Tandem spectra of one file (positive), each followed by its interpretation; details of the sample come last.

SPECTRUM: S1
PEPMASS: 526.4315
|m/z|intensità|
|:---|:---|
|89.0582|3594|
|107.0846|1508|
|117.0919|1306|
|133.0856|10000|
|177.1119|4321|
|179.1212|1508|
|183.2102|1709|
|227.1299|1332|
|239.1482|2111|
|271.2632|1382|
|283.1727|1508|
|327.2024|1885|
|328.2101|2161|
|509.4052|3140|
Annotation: Ion formula probably C27H60NO8+. Retention 6.7 min.
Fragment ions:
107.0846 = C8H11+
117.0919 = C6H13O2+
183.2102 = C13H27+
239.1482 = C10H23O6+
271.2632 = C17H35O2+
327.2024 = C14H31O8+ (C13H29N lost)
509.4052 = C27H57O8+ (NH3 lost)

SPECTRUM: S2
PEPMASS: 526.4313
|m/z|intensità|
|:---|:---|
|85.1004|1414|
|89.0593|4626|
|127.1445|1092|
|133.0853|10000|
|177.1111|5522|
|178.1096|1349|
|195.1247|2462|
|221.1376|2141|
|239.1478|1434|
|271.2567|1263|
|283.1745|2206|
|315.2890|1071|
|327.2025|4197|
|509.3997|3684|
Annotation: Ion formula probably C27H60NO8+. Retention 6.7 min.
Fragment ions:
85.1004 = C6H13+
195.1247 = C11H17NO2+•
239.1478 = C10H23O6+
283.1745 = C12H27O7+
327.2025 = C14H31O8+ (C13H29N lost)

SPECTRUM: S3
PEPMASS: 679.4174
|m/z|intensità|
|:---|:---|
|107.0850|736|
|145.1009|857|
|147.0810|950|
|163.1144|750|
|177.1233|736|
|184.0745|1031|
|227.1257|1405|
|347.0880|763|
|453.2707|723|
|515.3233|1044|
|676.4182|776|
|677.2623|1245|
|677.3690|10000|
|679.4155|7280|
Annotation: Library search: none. No confident formula. Small ions: 145.1009 C11H13+, 107.0850 C8H11+. Retention 5.8 min.

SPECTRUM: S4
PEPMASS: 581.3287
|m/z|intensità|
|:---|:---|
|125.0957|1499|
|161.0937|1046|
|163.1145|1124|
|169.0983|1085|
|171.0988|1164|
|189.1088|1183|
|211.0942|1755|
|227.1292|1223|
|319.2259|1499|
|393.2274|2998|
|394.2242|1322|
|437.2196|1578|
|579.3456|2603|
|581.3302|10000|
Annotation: Ion formula probably C29H50NaO10+. This scan alone may not settle the call. Retention 6.3 min.

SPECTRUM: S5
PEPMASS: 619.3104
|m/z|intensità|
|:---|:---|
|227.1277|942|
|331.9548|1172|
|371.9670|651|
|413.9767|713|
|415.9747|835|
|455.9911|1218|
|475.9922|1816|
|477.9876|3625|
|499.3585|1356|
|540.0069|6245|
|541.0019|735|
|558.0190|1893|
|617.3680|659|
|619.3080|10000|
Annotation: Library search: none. No confident formula. Retention 6.1 min.

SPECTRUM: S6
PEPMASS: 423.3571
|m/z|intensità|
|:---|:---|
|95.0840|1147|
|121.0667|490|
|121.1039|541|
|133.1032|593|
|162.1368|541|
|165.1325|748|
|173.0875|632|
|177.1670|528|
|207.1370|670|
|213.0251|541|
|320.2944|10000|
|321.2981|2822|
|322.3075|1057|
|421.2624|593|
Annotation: Ion formula probably C25H47N2O3+. Retention 6.0 min.
Fragment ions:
207.1370 = C13H19O2+
320.2944 = C21H38NO+ (C4H9NO2 lost)
Possible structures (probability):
30% CCCCCCC(O)CC=CCCCCCCCC(=O)NCCC[N+](C)(C)CC(=O)[O-] as [M+H-H2O]+
27% CCCCCC=CCC=CCCCCCCCC(=O)NCCC[N+](C)(C)CC(=O)[O-] as [M+H]+
43% something else

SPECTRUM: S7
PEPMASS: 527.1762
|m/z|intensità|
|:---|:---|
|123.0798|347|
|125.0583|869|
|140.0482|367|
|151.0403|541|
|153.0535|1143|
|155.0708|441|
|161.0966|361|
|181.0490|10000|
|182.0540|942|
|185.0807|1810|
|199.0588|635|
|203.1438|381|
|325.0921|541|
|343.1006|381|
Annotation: [M+H]+ of C24H30O13; a weak lead is COc1cc(C(=O)OCC2OC(Oc3cc(OC)c(OC)c(OC)c3)C(O)C(O)C2O)cc(OC)c1O or something close to it. Likely class: Tannins. Retention 3.3 min.
Fragment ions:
155.0708 = C8H11O3+
181.0490 = C9H9O4+
185.0807 = C9H13O4+
325.0921 = C15H17O8+
Possible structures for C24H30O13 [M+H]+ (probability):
12% COc1cc(C(=O)OCC2OC(Oc3cc(OC)c(OC)c(OC)c3)C(O)C(O)C2O)cc(OC)c1O
4% COc1cc(OC)c(OC2OC(COC(=O)c3cc(OC)c(O)c(OC)c3)C(O)C(O)C2O)c(OC)c1 (in silico)
84% something else

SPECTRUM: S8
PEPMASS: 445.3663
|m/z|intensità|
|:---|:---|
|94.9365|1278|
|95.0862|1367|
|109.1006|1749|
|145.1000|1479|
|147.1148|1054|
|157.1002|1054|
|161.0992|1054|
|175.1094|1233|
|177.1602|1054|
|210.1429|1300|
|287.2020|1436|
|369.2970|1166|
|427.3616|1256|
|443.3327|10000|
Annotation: Ion formula probably C29H49O3+. Much of the strong signal is not assigned to this ion. Retention 6.5 min.

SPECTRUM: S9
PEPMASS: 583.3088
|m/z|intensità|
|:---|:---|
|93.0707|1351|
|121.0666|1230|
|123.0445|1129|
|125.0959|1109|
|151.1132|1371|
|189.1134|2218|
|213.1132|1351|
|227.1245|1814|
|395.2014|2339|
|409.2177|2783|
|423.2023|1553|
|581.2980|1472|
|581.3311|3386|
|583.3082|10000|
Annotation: Composition C28H48NaO11+; not identified further. This scan alone may not settle the call. Retention 5.0 min.

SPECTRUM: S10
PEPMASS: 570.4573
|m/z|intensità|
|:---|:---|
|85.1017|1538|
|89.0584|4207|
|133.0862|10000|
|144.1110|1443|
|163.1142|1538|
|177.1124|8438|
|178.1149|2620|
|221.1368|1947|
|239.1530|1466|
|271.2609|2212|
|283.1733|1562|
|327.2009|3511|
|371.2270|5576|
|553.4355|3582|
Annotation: Ion formula probably C29H64NO9+. This scan alone may not settle the call. Retention 6.7 min.
Fragment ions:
85.1017 = C6H13+
133.0862 = C6H13O3+
177.1124 = C8H17O4+
239.1530 = C13H21NO3+•
327.2009 = C14H31O8+
371.2270 = C16H35O9+ (C13H29N lost)
Possible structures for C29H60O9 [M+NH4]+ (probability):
14% CCCCCCCCCCCCCOCCOCCOCCOCCOCCOCCOCCOCCO
3% CC(C)CCCCCCCCCCOCCOCCOCCOCCOCCOCCOCCOCCO
83% something else

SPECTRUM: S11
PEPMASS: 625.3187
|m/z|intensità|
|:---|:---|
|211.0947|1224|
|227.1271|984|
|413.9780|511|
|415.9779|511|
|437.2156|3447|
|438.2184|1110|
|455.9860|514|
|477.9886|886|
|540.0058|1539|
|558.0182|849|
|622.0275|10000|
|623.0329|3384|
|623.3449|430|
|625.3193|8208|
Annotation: Ion formula probably C30H50NaO12+. This scan alone may not settle the call. Much of the strong signal is not assigned to this ion. Retention 5.3 min.

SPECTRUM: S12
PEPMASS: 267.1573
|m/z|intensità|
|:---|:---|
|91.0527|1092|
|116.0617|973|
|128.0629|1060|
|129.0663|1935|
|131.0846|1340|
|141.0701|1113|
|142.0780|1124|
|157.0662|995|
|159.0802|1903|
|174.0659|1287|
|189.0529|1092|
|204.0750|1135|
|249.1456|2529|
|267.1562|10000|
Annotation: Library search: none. No confident formula. Retention 2.9 min.

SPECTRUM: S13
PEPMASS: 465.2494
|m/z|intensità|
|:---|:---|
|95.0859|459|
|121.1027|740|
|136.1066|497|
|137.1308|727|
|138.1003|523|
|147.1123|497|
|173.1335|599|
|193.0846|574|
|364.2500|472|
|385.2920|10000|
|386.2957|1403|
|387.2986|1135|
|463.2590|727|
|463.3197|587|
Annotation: Ion C20H42NaO8S+, likely [M+Na]+ of C20H42O8S; structure open. This scan alone may not settle the call. Retention 5.8 min.
Fragment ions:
95.0859 = C7H11+
173.1335 = C13H17+
385.2920 = C20H42NaO5+ (SO3 lost)
Possible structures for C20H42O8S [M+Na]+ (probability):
15% CCCCCCCCCCCCOCCOCCOCCOCCOS(=O)(=O)O
85% something else

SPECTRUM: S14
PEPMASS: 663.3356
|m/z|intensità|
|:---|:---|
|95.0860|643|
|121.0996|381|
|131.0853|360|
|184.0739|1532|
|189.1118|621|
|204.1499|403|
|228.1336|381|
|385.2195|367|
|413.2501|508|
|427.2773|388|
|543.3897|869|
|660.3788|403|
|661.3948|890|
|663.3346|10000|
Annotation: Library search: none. No confident formula. Small ions: 131.0853 C10H11+, 95.0860 C7H11+. Retention 6.1 min.

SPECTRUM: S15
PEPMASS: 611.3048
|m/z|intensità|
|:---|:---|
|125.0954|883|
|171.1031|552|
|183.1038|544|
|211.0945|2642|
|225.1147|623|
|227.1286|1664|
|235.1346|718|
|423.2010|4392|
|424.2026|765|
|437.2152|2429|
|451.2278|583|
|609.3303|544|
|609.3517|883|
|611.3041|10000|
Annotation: Ion formula probably C29H48NaO12+. Retention 5.1 min.
Fragment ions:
125.0954 = C8H13O+
211.0945 = C9H16NaO4+
227.1286 = C12H19O4+
451.2278 = C22H36NaO8+ (C7H12O4 lost)
611.3041 = precursor

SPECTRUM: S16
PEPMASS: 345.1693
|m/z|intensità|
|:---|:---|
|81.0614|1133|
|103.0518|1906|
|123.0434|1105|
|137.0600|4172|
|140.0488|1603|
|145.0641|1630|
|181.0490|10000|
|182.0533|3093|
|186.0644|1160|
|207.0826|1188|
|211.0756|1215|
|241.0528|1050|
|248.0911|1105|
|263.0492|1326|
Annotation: Ion C20H25O5+, likely [M+H]+ of C20H24O5; structure open. Retention 2.8 min.
Fragment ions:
123.0434 = C7H7O2+
137.0600 = C8H9O2+
145.0641 = C10H9O+
181.0490 = C9H9O4+ (C11H16O lost)
211.0756 = C14H11O2+ (C6H14O3 lost)
Possible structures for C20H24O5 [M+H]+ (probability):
14% 3,4-Divanillyltetrahydrofuran, COc1cc(CC2COCC2Cc2ccc(O)c(OC)c2)ccc1O
86% something else

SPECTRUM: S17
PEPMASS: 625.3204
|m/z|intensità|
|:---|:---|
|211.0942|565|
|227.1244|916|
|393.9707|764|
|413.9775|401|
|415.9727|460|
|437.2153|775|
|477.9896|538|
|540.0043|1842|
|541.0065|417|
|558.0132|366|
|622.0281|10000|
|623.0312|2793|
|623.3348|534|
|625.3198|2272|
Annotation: Ion formula probably C30H50NaO12+. This scan alone may not settle the call. Much of the strong signal is not assigned to this ion. Retention 5.4 min.

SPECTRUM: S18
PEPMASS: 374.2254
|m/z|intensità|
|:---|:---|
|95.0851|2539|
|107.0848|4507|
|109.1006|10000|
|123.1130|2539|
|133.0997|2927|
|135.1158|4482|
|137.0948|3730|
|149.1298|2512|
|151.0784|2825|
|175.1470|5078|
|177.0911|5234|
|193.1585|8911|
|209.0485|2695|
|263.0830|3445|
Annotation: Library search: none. No confident formula. Small ions: 109.1006 C8H13+, 107.0848 C8H11+, 95.0851 C7H11+. Retention 3.1 min.

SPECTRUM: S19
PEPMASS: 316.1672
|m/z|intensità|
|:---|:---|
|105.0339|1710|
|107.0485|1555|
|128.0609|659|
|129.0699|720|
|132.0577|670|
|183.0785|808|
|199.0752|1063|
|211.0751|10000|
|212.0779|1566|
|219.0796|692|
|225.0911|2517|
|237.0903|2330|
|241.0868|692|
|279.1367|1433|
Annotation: Reads as metal adduct ion. Retention 2.8 min.

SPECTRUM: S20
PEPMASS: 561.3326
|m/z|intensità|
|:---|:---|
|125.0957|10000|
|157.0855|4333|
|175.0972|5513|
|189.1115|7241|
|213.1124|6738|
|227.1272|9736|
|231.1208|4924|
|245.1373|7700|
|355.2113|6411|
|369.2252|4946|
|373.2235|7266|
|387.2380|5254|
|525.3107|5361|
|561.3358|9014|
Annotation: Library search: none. No confident formula. Precursor loses 2 H2O to 525.3107. Retention 4.9 min.

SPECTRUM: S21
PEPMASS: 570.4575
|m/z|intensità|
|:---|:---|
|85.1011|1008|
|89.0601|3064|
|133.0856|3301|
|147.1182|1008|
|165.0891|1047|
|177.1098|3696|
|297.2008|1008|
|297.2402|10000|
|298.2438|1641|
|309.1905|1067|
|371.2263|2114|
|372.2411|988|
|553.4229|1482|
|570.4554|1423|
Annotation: Composition C29H64NO9+; not identified further. This scan alone may not settle the call. Retention 6.6 min.

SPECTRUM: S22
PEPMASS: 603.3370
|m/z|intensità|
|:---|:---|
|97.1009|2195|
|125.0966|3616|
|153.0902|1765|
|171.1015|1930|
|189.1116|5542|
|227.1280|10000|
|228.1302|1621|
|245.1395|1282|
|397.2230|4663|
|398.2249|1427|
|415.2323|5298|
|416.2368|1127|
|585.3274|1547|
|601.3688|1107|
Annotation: Ion formula probably C30H51O12+. Retention 5.3 min.
Fragment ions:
97.1009 = C7H13+
125.0966 = C8H13O+
153.0902 = C9H13O2+
171.1015 = C9H15O3+
189.1116 = C9H17O4+
227.1280 = C12H19O4+
245.1395 = C12H21O5+
397.2230 = C21H33O7+
415.2323 = C21H35O8+ (C9H16O4 lost)
585.3274 = C30H49O11+ (H2O lost)

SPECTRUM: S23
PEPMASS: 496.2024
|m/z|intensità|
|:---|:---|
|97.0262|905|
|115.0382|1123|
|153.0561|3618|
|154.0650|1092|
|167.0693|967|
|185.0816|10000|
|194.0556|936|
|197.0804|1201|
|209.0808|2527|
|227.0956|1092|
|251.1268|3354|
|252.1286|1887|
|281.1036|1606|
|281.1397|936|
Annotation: [M+NH4]+ of C20H30O13; probably Kelampayoside A, COc1cc(OC2OC(COC3OCC(O)(CO)C3O)C(O)C(O)C2O)cc(OC)c1OC or a near isomer. Retention 2.3 min.
Fragment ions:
115.0382 = C5H7O3+
154.0650 = C11H8N+
167.0693 = C9H11O3+
185.0816 = C9H13O4+
197.0804 = C10H13O4+
209.0808 = C11H13O4+
227.0956 = C14H13NO2+•
251.1268 = C14H19O4+
281.1397 = C15H21O5+
Possible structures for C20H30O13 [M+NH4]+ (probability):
18% Kelampayoside A, COc1cc(OC2OC(COC3OCC(O)(CO)C3O)C(O)C(O)C2O)cc(OC)c1OC
15% COc1cc(OC2OC(COC3OCC(O)C(O)C3O)C(O)C(O)C2O)cc(OC)c1OC
6% COc1cc(OC2OC(COC3OC(CO)C(O)C3O)C(O)C(O)C2O)cc(OC)c1OC
61% something else

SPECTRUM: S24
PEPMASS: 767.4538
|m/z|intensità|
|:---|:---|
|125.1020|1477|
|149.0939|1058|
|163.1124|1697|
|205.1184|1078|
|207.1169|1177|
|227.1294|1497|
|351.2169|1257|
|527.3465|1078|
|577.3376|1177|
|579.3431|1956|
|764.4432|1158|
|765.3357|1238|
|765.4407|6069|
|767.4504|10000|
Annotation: Ion formula probably C39H68NaO13+. Another ion of the same compound would help confirm this. Retention 5.6 min.

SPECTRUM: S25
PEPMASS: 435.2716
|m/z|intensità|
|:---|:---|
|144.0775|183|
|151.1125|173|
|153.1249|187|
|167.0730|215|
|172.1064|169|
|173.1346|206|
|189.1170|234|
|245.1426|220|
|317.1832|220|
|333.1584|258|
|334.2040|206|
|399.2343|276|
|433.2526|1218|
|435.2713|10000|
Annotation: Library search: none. No confident formula. Small ions: 151.1125 C10H15O+. Retention 4.5 min.

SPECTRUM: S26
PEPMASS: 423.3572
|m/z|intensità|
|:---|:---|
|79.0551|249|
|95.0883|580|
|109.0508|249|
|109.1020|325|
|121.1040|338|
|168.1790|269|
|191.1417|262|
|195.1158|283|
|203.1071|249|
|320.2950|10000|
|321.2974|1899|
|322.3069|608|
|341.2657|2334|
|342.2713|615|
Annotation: [M+H]+ of C25H46N2O3; a weak lead is CCCCCC=CCC=CCCCCCCCC(=O)NCCC[N+](C)(C)CC(=O)[O-] or something close to it. Likely class: Carboxylic acids and derivatives. Retention 5.9 min.
Fragment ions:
320.2950 = C21H38NO+ (C4H9NO2 lost)
Possible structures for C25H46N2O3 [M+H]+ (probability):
61% CCCCCC=CCC=CCCCCCCCC(=O)NCCC[N+](C)(C)CC(=O)[O-]
39% something else

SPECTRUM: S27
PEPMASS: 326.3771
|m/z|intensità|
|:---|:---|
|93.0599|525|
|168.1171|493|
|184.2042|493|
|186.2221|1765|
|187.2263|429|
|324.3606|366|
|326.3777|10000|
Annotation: [M]+ of C22H48N; a weak lead is Didecyl-dimethylammonium, CCCCCCCCCC[N+](C)(C)CCCCCCCCCC or something close to it. Retention 7.0 min.

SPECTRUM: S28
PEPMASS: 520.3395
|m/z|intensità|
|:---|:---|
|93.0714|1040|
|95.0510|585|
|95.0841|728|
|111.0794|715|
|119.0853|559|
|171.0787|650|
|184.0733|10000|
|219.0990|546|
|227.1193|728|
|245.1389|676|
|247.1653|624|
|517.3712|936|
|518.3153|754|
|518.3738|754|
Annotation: Tentatively the lipid LPC 18:2 (C26H50NO7P, [M+H]+). Retention 5.9 min.
Fragment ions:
111.0794 = C7H11O+
119.0853 = C9H11+
171.0787 = C5H16O4P+
184.0733 = C5H15NO4P+

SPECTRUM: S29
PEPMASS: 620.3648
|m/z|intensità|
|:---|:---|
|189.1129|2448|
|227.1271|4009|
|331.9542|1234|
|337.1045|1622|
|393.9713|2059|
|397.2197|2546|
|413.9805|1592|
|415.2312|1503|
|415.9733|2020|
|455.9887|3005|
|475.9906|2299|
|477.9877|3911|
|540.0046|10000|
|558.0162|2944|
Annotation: Composition C30H54NO12+; not identified further. Much of the strong signal is not assigned to this ion. Retention 5.4 min.

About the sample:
Sample origin: Homo sapiens
Instrument: maXis
Clinical group: transplant recipients, chronic illness
Time: lab visit
Treatment: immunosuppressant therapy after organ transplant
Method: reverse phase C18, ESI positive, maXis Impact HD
Material: hand skin swab
Side: Right
Extract: methanol 100%
Project: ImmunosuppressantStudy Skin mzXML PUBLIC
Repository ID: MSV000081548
